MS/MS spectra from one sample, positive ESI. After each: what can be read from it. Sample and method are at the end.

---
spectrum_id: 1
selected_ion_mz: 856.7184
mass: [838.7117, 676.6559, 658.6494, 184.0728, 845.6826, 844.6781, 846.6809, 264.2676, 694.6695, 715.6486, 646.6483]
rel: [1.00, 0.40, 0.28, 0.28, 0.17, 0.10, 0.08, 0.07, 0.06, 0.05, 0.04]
label: ["C50H96NO8+ loss of H2O", "C44H86NO3+", "C44H84NO2+", "C9H12O4+•", null, null, null, "C18H34N+", "C44H88NO4+", null, "C43H84NO2+"]
Call: Tentatively the lipid HexCer 44:1;O3 (C50H97NO9, [M+H]+). Confidence 0.50. It comes off at 524 s.

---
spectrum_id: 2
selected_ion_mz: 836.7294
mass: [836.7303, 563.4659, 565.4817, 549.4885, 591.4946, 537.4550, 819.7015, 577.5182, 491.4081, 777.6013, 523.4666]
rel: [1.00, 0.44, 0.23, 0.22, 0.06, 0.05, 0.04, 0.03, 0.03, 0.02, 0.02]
label: ["precursor", "C35H63O5+", "C35H65O5+", "C35H65O4+", "C37H67O5+", null, "C51H95O7+ loss of NH3", "C37H69O4+", "C31H55O4+", null, null]
Call: C51H98NO7+; most likely C51H94O7 as [M+NH4]+. No structure assigned. Likely class: Glycerolipids. Confidence 0.97. It comes off at 553 s.

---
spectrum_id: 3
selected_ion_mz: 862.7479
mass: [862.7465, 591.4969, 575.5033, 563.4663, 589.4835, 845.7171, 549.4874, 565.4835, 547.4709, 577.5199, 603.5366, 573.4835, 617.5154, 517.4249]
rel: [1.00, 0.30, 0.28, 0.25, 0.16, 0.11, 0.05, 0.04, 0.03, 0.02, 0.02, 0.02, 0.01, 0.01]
label: ["precursor", "C37H67O5+", "C37H67O4+", "C35H63O5+", "C37H65O5+", "C53H97O7+ loss of NH3", "C35H65O4+", "C35H65O5+", "C35H63O4+", "C37H69O4+", "C39H71O4+", null, "C39H69O5+", null]
Call: C53H100NO7+; most likely C53H96O7 as [M+NH4]+. No structure assigned. Likely class: Glycerolipids. Confidence 0.98. It comes off at 559 s.

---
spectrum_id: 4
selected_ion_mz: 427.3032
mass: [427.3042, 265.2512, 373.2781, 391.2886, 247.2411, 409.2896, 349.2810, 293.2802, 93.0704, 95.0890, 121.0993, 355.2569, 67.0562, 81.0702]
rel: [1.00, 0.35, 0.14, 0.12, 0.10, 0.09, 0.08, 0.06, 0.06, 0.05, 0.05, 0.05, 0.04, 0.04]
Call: Mass differences fit C6H10O5 to 265.2512, C6H12O6 to 247.2411. By mass alone: 93.0704 C7H9+, 81.0702 C6H9+. No confident formula. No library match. It comes off at 601 s.

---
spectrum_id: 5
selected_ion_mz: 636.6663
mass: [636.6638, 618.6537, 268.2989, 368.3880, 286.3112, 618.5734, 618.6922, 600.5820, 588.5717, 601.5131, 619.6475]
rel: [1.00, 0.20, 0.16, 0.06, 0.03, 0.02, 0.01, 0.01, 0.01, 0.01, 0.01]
label: ["precursor", "C42H84NO+ loss of H2O", "C18H38N+", "C24H50NO+", "C18H40NO+", null, null, null, null, null, null]
Call: [M+H]+ of C42H85NO2; a weak lead is N-[(2S,3R)-3-hydroxyoctadecan-2-yl]tetracosanamide, CCCCCCCCCCCCCCCCCCCCCCCC(=O)NC(C)C(O)CCCCCCCCCCCCCCC or something close to it. Confidence 0.53. It comes off at 563 s.
Candidates for C42H85NO2 [M+H]+, with the chance of each: N-[(2S,3R)-3-hydroxyoctadecan-2-yl]tetracosanamide, CCCCCCCCCCCCCCCCCCCCCCCC(=O)NC(C)C(O)CCCCCCCCCCCCCCC, p=0.53; N-(1-hydroxyoctadecan-2-yl)tetracosanamide, CCCCCCCCCCCCCCCCCCCCCCCC(=O)NC(CO)CCCCCCCCCCCCCCCC, p=0.05; something else, p=0.42

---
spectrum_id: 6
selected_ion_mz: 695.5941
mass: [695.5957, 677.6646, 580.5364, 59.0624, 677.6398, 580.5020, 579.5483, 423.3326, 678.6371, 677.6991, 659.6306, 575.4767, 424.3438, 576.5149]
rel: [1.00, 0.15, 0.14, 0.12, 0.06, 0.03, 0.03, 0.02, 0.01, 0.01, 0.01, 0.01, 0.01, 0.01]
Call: Likely inorganic or metal-containing ion. Confidence 0.65. It comes off at 501 s.

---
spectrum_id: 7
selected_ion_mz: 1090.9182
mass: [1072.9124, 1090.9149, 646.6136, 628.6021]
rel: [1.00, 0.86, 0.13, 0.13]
label: ["C66H122NO9+ loss of H2O", "precursor", "C42H80NO3+", "C42H78NO2+"]
Call: [M+H]+ of C66H123NO10; a weak lead is CCCCCCC=CCCCCCCCCCC(=O)OC1C(OCC(NC(=O)C(O)CCCCCCCCCCCCCCC=CCCCCCCCC)C(O)C=CCCCCCCCCCCC)OC(CO)C(O)C1O or something close to it. Likely class: Sphingolipids. Confidence 0.53. It comes off at 588 s.
Candidates for C66H123NO10 [M+H]+, with the chance of each: CCCCCCC=CCCCCCCCCCC(=O)OC1C(OCC(NC(=O)C(O)CCCCCCCCCCCCC=CCCCCCCCC)C(O)C=CCCCCCCCCCCCCC)OC(CO)C(O)C1O, p=0.30; CCCCCCC=CCCCCCCCCCC(=O)OC1C(OCC(NC(=O)C(O)CCCCCCCCCCCCCCC=CCCCCCCCC)C(O)C=CCCCCCCCCCCC)OC(CO)C(O)C1O, p=0.05; something else, p=0.65

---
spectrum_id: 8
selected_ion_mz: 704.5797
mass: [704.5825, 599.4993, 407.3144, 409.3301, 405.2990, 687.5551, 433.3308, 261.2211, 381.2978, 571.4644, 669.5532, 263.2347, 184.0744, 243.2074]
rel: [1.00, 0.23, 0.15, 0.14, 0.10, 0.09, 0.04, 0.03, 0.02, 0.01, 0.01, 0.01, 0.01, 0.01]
label: ["precursor", "C39H67O4+", "C25H43O4+", "C25H45O4+", "C25H41O4+", "C43H75O6+ loss of NH3", "C27H45O4+", "C18H29O+", "C23H41O4+", null, null, null, null, null]
Call: C43H78NO6+; most likely C43H74O6 as [M+NH4]+. No structure assigned. Likely class: Glycerolipids. Confidence 0.97. It comes off at 498 s.

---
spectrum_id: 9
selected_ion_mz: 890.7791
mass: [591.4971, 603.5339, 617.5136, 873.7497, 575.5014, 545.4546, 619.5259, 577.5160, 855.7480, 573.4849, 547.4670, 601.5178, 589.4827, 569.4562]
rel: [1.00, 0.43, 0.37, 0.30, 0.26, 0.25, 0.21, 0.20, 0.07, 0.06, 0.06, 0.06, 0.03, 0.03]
label: ["C37H67O5+", "C39H71O4+", "C39H69O5+", "C55H101O7+ loss of NH3", "C37H67O4+", "C35H61O4+", "C39H71O5+", "C37H69O4+", null, "C37H65O4+", null, "C39H69O4+", null, null]
Call: Tentative composition C55H104NO7+. It comes off at 577 s.

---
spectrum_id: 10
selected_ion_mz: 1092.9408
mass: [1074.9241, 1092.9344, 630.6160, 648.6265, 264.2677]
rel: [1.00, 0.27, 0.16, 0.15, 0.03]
label: ["C66H124NO9+ loss of H2O", "precursor", "C42H80NO2+", "C42H82NO3+", null]
Call: C66H126NO10+; most likely C66H125NO10 as [M+H]+. No structure assigned. Likely class: Sphingolipids. Confidence 0.99. It comes off at 603 s.
Candidates for C66H125NO10 [M+H]+, with the chance of each: CCCCCCC=CCCCCCCCCCC(=O)OC1C(OCC(NC(=O)C(O)CCCCCCCCCCCCCCCCCCCCCC)C(O)C=CCCCCCCCCCCCCC)OC(CO)C(O)C1O, p=0.15; something else, p=0.85

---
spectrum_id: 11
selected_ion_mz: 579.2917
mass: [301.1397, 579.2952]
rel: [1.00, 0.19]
label: ["C16H22NaO4+", "precursor"]
Call: Tentative composition C32H44NaO8+. Confidence 0.82. It comes off at 566 s.

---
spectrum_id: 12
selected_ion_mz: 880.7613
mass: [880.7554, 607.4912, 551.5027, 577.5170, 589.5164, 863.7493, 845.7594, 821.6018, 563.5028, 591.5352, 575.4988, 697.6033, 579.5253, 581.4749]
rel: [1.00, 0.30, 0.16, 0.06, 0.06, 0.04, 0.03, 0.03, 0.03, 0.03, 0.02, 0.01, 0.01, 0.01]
label: ["precursor", "C37H67O6+", "C35H67O4+", "C37H69O4+", "C38H69O4+", null, null, null, "C36H67O4+", "C38H71O4+", null, null, null, null]
Call: Tentative composition C53H102NO8+. It comes off at 572 s.

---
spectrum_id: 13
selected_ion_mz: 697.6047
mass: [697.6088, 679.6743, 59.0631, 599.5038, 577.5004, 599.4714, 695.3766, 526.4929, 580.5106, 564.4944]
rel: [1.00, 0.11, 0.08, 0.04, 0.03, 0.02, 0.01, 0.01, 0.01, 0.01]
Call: Likely inorganic or metal-containing ion. Confidence 0.80. It comes off at 531 s.

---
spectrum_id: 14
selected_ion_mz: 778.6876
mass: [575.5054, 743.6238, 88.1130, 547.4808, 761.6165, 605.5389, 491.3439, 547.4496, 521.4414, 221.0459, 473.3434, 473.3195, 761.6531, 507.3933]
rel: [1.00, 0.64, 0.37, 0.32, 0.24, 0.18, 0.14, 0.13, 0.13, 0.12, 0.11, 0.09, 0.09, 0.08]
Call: Tentative composition C48H92NO6+. It comes off at 536 s.

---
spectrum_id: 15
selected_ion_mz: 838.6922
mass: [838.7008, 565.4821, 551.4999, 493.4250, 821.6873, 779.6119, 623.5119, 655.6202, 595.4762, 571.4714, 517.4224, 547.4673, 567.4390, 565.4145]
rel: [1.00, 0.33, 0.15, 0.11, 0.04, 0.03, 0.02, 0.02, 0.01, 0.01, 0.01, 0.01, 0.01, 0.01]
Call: No confident formula. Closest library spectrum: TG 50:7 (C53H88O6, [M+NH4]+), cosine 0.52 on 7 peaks; too weak to name it. It comes off at 572 s.

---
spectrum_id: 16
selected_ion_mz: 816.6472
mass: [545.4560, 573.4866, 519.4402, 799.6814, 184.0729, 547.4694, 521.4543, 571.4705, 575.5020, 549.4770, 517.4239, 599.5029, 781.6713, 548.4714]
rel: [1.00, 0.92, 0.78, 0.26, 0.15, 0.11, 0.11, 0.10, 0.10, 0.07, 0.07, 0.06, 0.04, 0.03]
label: [null, null, "C33H59O4+", null, "C5H15NO4P+", "C35H63O4+", "C33H61O4+", null, "C37H67O4+", null, null, null, null, null]
Call: Tentative composition C46H91NO8P+. This spectrum alone may not be enough to confirm it. Confidence 0.61. It comes off at 576 s.

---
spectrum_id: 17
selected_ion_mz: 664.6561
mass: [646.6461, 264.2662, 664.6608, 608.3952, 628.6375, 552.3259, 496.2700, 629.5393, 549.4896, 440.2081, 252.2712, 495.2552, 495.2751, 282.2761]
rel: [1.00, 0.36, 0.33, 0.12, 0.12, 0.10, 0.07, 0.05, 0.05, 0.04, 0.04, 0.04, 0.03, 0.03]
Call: Mass differences fit H2O to 646.6461, 2 H2O to 628.6375. No confident formula. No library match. It comes off at 518 s.

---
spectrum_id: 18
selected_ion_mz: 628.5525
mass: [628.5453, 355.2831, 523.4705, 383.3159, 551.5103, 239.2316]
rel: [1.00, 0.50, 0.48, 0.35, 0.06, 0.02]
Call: Candidate ion formulas, none certain: C37H74NO6+ (75% of fragment height). If C37H74NO6+: main product ions: 523.4705 C33H63O4+, 383.3159 C23H43O4+, 355.2831 C21H39O4+. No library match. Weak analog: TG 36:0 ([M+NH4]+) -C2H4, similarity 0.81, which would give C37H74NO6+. It comes off at 503 s.

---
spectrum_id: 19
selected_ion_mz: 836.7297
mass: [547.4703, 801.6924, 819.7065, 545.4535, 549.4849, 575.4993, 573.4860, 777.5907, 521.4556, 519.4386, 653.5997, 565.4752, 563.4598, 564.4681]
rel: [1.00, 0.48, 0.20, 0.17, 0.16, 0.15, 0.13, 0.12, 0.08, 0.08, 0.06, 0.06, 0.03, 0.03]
label: ["C35H63O4+", "C51H93O6+ loss of H2O + NH3", "C51H95O7+ loss of NH3", null, "C35H65O4+", null, null, null, "C33H61O4+", "C33H59O4+", null, null, null, null]
Call: Tentative composition C51H98NO7+. It comes off at 529 s.

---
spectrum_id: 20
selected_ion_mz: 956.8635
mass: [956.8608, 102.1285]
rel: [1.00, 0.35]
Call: Tentative composition C61H114NO6+. Confidence 0.73. It comes off at 615 s.

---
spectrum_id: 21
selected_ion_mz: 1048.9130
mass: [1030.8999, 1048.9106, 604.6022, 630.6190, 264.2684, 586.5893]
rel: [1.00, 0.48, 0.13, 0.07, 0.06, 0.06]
label: ["C64H120NO8+ loss of H2O", "precursor", "C40H78NO2+", "C42H80NO2+", "C18H34N+", "C40H76NO+"]
Call: Tentative composition C64H122NO9+. Confidence 0.89. It comes off at 595 s.

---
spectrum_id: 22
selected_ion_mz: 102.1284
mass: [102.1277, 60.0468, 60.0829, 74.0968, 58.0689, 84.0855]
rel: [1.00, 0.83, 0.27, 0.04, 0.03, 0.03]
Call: Tentative composition C6H16N+. It comes off at 492 s.

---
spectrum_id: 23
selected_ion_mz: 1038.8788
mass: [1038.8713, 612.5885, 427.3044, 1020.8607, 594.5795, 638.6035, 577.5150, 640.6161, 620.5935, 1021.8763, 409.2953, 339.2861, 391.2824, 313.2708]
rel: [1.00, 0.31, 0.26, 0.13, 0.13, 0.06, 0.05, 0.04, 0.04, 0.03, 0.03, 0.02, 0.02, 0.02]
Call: C62H118NO10+; most likely C62H117NO10 as [M+H]+. No structure assigned. Likely class: Sphingolipids. What was isolated is the M+2 isotope of that ion. Confidence 0.82. It comes off at 577 s.

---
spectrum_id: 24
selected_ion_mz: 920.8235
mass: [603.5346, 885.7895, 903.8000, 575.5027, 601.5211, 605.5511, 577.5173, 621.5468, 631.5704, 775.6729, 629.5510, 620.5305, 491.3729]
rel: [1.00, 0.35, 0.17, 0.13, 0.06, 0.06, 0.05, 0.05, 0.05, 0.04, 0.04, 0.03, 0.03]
label: ["C39H71O4+", "C57H105O6+ loss of H2O + NH3", "C57H107O7+ loss of NH3", "C37H67O4+", null, "C39H73O4+", "C37H69O4+", "C39H73O5+", null, null, null, null, null]
Call: Tentative composition C57H110NO7+. It comes off at 580 s.

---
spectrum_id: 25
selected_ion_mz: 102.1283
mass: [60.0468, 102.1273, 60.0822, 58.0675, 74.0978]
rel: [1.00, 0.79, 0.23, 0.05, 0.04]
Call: Tentative composition C6H16N+. It comes off at 568 s.

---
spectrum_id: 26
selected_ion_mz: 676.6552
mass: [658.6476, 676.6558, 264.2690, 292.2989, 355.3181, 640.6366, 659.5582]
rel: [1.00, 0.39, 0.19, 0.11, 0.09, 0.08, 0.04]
label: ["C44H84NO2+ loss of H2O", "precursor", "C18H34N+", "C20H38N+", null, "C44H82NO+ loss of 2 H2O", null]
Call: Tentatively the lipid Cer 44:2;O2 (C44H85NO3, [M+H]+). Confidence 0.57. It comes off at 500 s.

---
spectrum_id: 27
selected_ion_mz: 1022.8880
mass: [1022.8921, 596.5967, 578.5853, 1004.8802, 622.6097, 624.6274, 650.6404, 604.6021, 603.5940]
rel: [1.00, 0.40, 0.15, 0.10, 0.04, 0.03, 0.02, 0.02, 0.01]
label: ["precursor", "C38H78NO3+", "C38H76NO2+", "C62H118NO8+ loss of H2O", "C40H80NO3+", "C40H82NO3+", "C42H84NO3+", "C40H78NO2+", null]
Call: Tentatively the lipid HexCer 56:2;O3 (C62H119NO9, [M+H]+). Confidence 0.54. It comes off at 584 s.

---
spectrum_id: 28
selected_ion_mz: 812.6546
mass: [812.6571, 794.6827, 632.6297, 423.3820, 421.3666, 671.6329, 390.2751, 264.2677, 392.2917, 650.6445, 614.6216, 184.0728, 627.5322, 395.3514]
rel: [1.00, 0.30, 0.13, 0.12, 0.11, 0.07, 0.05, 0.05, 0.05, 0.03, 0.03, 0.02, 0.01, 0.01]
label: ["precursor", null, "C42H82NO2+", "C27H51O3+", "C27H49O3+", "C45H83O3+", "C20H41NO4P+", "C18H34N+", "C20H43NO4P+", "C42H84NO3+", "C42H80NO+", "C5H15NO4P+", null, "C25H47O3+"]
Call: The ion is C47H91NO7P+. Likely class: Glycerophospholipids. Confidence 0.93. It comes off at 528 s.

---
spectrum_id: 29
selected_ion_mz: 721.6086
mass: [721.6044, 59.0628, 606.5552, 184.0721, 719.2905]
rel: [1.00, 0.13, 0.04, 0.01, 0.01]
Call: The ion is C43H81N2O6+. This ion alone may not settle the call. It comes off at 511 s.

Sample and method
Species: Mus musculus
Study design: Male C57BL6 mice were fed control or high-fat diet, some given streptozotocin, and some switched back from high-fat to control chow (diet reversal). Plasma, sciatic nerve and dorsal root ganglia were collected at 16 or 24 weeks of age to study effects on neuropathy by lipidomics.
Material: sciatic nerve
Time: 24 weeks of age
Strain: C57BL/6
Treatment: control diet
Study: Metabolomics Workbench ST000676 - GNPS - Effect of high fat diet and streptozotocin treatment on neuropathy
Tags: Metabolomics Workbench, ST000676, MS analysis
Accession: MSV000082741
